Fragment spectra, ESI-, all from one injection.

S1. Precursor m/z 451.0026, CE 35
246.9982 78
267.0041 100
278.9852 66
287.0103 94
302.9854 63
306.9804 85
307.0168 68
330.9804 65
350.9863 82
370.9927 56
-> Unassigned. The spectrum may be mixed. RT = 495 s

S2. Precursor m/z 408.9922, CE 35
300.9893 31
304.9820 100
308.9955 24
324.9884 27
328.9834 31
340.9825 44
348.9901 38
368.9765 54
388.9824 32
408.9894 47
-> Likely metal adduct ion. The spectrum may be mixed. RT = 510 s

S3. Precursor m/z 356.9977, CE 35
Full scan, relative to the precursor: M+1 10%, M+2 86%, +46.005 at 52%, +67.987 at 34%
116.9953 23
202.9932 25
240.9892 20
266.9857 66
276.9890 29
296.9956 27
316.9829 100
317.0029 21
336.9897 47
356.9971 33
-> Neutral losses: HF to 336.9897. RT = 563 s

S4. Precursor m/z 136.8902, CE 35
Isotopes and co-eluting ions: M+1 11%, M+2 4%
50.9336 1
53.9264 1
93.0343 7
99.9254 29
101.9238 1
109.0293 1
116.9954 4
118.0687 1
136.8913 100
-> Likely inorganic or metal-containing ion. RT = 613 s

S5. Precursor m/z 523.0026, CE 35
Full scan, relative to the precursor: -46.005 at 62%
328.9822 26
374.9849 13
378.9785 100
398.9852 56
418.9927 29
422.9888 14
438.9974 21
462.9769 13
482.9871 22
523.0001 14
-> Likely inorganic or metal-containing ion. RT = 622 s

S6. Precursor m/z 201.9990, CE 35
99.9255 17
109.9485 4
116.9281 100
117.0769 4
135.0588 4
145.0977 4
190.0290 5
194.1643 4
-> Likely inorganic or metal-containing ion. RT = 626 s

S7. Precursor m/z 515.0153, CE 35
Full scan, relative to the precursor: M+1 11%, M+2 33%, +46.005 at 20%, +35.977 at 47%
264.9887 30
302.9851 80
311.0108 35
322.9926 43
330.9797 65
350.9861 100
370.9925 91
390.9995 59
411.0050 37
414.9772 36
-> Likely metal adduct ion. RT = 631 s

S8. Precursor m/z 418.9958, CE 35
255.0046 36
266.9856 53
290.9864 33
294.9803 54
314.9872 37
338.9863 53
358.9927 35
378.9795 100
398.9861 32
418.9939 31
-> Likely metal adduct ion. The spectrum may be mixed. RT = 642 s

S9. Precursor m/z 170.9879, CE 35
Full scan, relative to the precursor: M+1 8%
68.9954 11 CF3-
82.9935 11 C4FO-
92.9954 100 C3F3-
102.9998 13
104.9954 64 C4F3-
120.9903 31 C4F3O-
130.9948 16
142.9921 44 C4F5-
151.0006 10
170.9870 43 C5F5O- precursor
-> Tentative composition C5F5O-. RT = 651 s.
Possible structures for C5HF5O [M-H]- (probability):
3,4,4,5,5-pentafluorocyclopent-2-en-1-one, O=C1C=C(F)C(F)(F)C1(F)F, p=0.07
2,3,4,5,6-pentafluoro-2H-pyran, FC1=C(F)C(F)=C(F)C(F)O1, p=0.04
O=C1C(F)=CC(F)(F)C1(F)F (in silico), p=0.04
something else, p=0.85

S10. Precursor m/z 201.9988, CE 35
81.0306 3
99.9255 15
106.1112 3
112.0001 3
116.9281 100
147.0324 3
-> Likely inorganic or metal-containing ion. RT = 658 s

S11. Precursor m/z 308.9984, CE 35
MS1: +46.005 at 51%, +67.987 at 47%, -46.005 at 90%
204.9888 100
224.9954 33 C6H3F5NaO2-
228.9896 9 C5H3F5NaO3-
240.9890 13 C6H3F5NaO3-
242.9860 13 C6H2F6NaO2-
245.0020 8
248.9962 9 C5H4F6NaO3-
268.9842 24
288.9904 20 C7H4F6NaO4-
308.9975 19 C7H5F7NaO4- precursor
-> Tentative composition C7H5F7NaO4-. Another ion of the same compound would help confirm this. RT = 660 s

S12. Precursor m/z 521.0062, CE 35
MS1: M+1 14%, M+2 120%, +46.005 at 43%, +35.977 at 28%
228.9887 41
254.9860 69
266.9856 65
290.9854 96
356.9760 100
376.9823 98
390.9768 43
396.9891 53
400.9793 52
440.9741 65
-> Likely inorganic or metal-containing ion. RT = 666 s

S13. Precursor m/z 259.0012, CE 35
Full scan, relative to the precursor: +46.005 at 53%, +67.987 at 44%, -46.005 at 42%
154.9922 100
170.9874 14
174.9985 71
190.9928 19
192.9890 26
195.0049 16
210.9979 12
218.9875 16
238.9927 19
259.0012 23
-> Neutral losses: HF to 238.9927, CH4S to 210.9979. RT = 668 s

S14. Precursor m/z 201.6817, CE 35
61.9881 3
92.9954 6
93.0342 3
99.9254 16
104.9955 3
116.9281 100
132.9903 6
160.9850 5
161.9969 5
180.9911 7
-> Likely inorganic or metal-containing ion. The spectrum may be mixed. RT = 709 s

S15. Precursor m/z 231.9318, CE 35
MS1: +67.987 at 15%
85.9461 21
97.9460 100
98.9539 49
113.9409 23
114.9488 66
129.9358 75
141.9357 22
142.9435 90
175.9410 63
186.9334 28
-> Likely inorganic or metal-containing ion. RT = 719 s

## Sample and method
Source: Homo sapiens
Acquired on: Thermo Orbitrap Fusion Lumos Tribrid
Preparation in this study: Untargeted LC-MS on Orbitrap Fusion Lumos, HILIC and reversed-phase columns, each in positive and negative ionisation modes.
Sample metadata: material: pre-infusion CD19 CAR-T cells; method: reversed-phase negative mode; clinical group: leukemia; outcome: Long term responders; sample source: CAR-T cells
Title: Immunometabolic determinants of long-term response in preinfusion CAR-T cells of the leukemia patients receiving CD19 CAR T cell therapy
